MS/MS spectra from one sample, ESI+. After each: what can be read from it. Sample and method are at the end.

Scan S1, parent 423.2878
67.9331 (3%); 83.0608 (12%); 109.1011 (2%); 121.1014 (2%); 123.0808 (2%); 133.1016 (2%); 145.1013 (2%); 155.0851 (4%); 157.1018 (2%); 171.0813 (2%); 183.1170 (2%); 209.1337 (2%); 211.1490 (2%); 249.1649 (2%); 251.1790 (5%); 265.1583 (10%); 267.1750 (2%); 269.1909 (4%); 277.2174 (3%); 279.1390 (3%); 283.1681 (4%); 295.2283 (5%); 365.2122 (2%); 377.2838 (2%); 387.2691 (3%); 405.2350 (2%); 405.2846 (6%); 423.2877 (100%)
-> Small ions: 155.0851 C12H11+, 145.1013 C11H13+, 133.1016 C10H13+, 123.0808 C8H11O+, 109.1011 C8H13+, 83.0608 C4H7N2+. RT 10.8 min.

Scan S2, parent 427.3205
83.0859 (24%) "C6H11+"; 95.0859 (18%) "C7H11+"; 99.0804 (21%) "C6H11O+"; 107.0854 (11%) "C8H11+"; 109.1013 (11%) "C8H13+"; 111.0805 (38%) "C7H11O+"; 123.0803 (14%) "C8H11O+"; 141.0909 (35%) "C8H13O2+"; 145.1009 (11%) "C11H13+"; 147.1165 (10%) "C11H15+"; 157.1010 (15%) "C12H13+"; 157.1219 (19%) "C9H17O2+"; 171.0800 (13%) "C12H11O+"; 177.1268 (16%) "C12H17O+"; 251.1787 (19%) "C19H23+"; 265.1586 (100%); 267.1736 (91%) "C19H23O+"; 269.1895 (69%) "C19H25O+"; 271.2046 (12%) "C19H27O+"; 281.2246 (10%); 283.1671 (18%); 309.2202 (20%); 327.2320 (40%) "C22H31O2+"; 345.2416 (11%) "C22H33O3+ loss of C6H10"; 373.2513 (18%); 391.2596 (32%); 409.2671 (46%); 427.3216 (51%) "C28H43O3+ precursor"
-> Tentative composition C28H43O3+. RT 10.8 min.

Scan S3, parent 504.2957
66.9690 (5%); 106.0612 (5%); 137.8261 (5%); 155.0857 (9%) "C12H11+"; 197.1322 (15%) "C15H17+"; 215.1430 (14%) "C15H19O+"; 267.1751 (5%) "C19H23O+"; 355.1888 (9%); 377.2098 (15%); 399.7145 (5%); 407.3108 (5%); 451.2473 (100%) "C28H35O5+ loss of 2 H2O + NH3"; 469.2592 (45%) "C28H37O6+ loss of H2O + NH3"; 504.2903 (10%) "C28H42NO7+ precursor"
-> Tentative composition C28H42NO7+. RT 11.0 min.

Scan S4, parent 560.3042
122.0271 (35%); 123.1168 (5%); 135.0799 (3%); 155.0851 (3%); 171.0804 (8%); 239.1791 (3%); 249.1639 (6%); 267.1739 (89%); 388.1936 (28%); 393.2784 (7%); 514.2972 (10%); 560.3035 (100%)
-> Ranked ion formulas (unconfirmed): C31H46NO6S+ (92% of fragment height). The first would be C31H45NO6S as [M+H]+. Under C31H46NO6S+: fragments: 514.2972 C30H44NO4S+, 393.2784 C27H37O2+, 388.1936 C22H30NO3S+, 267.1739 C19H23O+, 249.1639 C19H21+, 171.0804 C12H11O+, 123.1168 C9H15+, 122.0271 C3H8NO2S+. RT 10.9 min.

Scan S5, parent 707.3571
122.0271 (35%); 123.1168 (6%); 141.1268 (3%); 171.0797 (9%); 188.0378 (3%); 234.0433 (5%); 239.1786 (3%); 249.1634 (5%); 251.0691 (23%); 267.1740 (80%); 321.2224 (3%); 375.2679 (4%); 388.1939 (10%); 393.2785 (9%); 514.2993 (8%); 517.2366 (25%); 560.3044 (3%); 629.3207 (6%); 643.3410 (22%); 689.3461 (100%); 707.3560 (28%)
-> Losses from the precursor: H2O to 689.3461, CH2O2 + H2O to 643.3410. Small ions: 123.1168 C9H15+. RT 11.0 min.

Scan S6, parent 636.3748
95.0859 (4%); 97.0650 (6%) "C6H9O+"; 99.0444 (100%) "C5H7O2+"; 109.0651 (3%); 127.0754 (6%) "C7H11O2+"; 135.0801 (15%) "C9H11O+"; 147.0801 (5%) "C10H11O+"; 155.1059 (4%) "C9H15O2+"; 171.0804 (7%) "C12H11O+"; 173.0962 (5%) "C12H13O+"; 237.1270 (5%) "C17H17O+"; 239.1789 (5%) "C18H23+"; 241.1590 (5%) "C17H21O+"; 265.1595 (8%) "C19H21O+"; 267.1720 (10%); 269.1909 (3%); 283.1683 (5%) "C19H23O2+"; 321.2205 (6%) "C23H29O+"; 325.2162 (7%) "C22H29O2+"; 347.2364 (37%) "C25H31O+"; 365.2462 (5%); 375.2681 (4%); 393.2782 (6%) "C27H37O2+"; 395.2591 (9%) "C26H35O3+"; 403.2621 (6%); 421.2733 (21%); 439.2836 (64%) "C28H39O4+"; 457.2963 (9%) "C28H41O5+"
-> Tentative composition C34H54NO10+. RT 10.9 min.

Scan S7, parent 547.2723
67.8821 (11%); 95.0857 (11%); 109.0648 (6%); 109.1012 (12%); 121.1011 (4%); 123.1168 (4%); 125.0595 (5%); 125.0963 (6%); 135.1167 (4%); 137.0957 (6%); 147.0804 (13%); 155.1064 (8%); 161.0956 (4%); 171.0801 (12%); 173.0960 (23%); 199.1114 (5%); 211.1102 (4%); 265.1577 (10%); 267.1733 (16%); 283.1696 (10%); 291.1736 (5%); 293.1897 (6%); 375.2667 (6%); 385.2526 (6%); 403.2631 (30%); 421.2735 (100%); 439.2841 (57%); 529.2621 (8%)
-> Small ions: 155.1064 C9H15O2+, 137.0957 C9H13O+, 125.0963 C8H13O+, 125.0595 C7H9O2+, 109.1012 C8H13+, 109.0648 C7H9O+, 95.0857 C7H11+. RT 10.8 min.

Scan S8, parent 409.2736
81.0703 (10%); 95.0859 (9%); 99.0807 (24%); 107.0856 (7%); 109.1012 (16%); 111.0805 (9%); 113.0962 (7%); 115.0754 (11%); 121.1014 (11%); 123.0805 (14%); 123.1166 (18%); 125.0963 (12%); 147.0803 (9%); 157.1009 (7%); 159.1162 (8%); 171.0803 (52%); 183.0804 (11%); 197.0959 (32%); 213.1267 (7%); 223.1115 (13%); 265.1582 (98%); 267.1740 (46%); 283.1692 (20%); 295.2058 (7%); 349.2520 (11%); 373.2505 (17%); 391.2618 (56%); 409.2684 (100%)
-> Losses from the precursor: C2H4O2 to 349.2520. Small ions: 157.1009 C12H13+, 125.0963 C8H13O+, 123.1166 C9H15+, 123.0805 C8H11O+, 115.0754 C6H11O2+, 113.0962 C7H13O+, 111.0805 C7H11O+, 109.1012 C8H13+, 107.0856 C8H11+, 99.0807 C6H11O+, 95.0859 C7H11+, 81.0703 C6H9+. RT 10.6 min.

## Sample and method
Organism: Solanum capsicoides
Instrument: Q Exactive Plus
Preparation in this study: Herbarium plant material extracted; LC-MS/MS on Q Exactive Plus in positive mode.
This injection: method: positive mode, Q Exactive Plus; material: herbarium plant specimen
Project: RFA Herbarium Solanum samples 2018
